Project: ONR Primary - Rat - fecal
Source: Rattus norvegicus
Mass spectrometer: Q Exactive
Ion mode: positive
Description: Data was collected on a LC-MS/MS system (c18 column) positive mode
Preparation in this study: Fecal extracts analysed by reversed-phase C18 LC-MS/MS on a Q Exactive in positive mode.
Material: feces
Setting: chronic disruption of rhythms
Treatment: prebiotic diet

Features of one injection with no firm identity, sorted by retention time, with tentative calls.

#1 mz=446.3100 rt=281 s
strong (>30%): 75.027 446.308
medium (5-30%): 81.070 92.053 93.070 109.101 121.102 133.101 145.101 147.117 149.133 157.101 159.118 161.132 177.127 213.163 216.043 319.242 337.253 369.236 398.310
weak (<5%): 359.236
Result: Best ion formula, uncertain: C27H44NO2S+. Confidence 0.72.
Peak formulas, by exact mass: 75.027: C3H7S+; 81.070: C6H9+; 92.053: C3H10NS+; 93.070: C7H9+; 109.101: C8H13+; 121.102: C9H13+; 133.101: C10H13+; 145.101: C11H13+; 147.117: C11H15+; 149.133: C11H17+; 157.101: C12H13+; 159.118: C12H15+; 161.132: C12H17+; 177.127: C12H17O+; 213.163: C16H21+; 319.242: C24H31+ (loss of C3H13NO2S); 337.253: C24H33O+ (loss of C3H11NOS); 446.308: C27H44NO2S+ (precursor)
Ranked candidates: CSCCNC(=O)CCC(C)C1CCC2C3C(O)C(O)C4CC(O)CCC4(C)C3CCC12C as [M+H-2H2O]+ (0.17); CSCCNC(=O)CCC(C)C1CCC2C3C(O)CC4CC(=O)CCC4(C)C3CCC12C as [M+H-H2O]+ (in silico) (0.06); something else (0.77)

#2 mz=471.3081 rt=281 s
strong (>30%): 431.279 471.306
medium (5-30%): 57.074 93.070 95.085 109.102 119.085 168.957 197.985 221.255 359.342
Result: Composition C27H44NaO5+; not identified further. A better scan would help confirm this.

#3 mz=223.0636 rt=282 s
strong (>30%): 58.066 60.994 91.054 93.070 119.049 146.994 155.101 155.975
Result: Reads as inorganic or metal-containing ion. A better scan would help confirm this. Confidence 0.78.

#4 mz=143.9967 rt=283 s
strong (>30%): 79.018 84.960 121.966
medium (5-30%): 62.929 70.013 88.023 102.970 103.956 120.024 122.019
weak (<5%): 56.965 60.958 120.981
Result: Reads as inorganic or metal-containing ion. A better scan would help confirm this. Confidence 0.78.

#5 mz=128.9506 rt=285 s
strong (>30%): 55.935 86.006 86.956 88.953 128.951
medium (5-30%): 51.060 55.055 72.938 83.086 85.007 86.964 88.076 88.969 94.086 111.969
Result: Reads as inorganic or metal-containing ion. Confidence 0.80.

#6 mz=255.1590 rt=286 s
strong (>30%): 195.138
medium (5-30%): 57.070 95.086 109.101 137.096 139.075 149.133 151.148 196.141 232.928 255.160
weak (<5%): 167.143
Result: Ion C14H23O4+, likely [M+H]+ of C14H22O4; structure open. Confidence 0.89.
Peak formulas, by exact mass: 57.070: C4H9+ (loss of C10H14O4); 95.086: C7H11+ (loss of C7H12O4); 109.101: C8H13+ (loss of C6H10O4); 137.096: C9H13O+ (loss of C5H10O3); 139.075: C8H11O2+ (loss of C6H12O2); 149.133: C11H17+ (loss of C3H6O4); 151.148: C11H19+ (loss of C3H4O4); 195.138: C12H19O2+ (loss of C2H4O2); 255.160: C14H23O4+ (precursor)

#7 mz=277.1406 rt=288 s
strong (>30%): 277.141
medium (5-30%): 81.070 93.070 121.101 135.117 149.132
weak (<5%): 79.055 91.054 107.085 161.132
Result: Ion C14H22NaO4+, likely [M+Na]+ of C14H22O4; structure open. A better scan would help confirm this. Confidence 0.84.
Peak formulas, by exact mass: 79.055: C6H7+ (loss of C8H15NaO4); 81.070: C6H9+ (loss of C8H13NaO4); 91.054: C7H7+ (loss of C7H15NaO4); 93.070: C7H9+ (loss of C7H13NaO4); 107.085: C8H11+ (loss of C6H11NaO4); 121.101: C9H13+ (loss of C5H9NaO4); 135.117: C10H15+ (loss of C4H7NaO4); 149.132: C11H17+ (loss of C3H5NaO4); 161.132: C12H17+ (loss of C2H5NaO4); 277.141: C14H22NaO4+ (precursor)

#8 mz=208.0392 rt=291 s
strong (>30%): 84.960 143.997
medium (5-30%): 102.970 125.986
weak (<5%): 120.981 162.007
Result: Likely calcium adduct ion: CaC7H10N3O2+. Confidence 0.80.
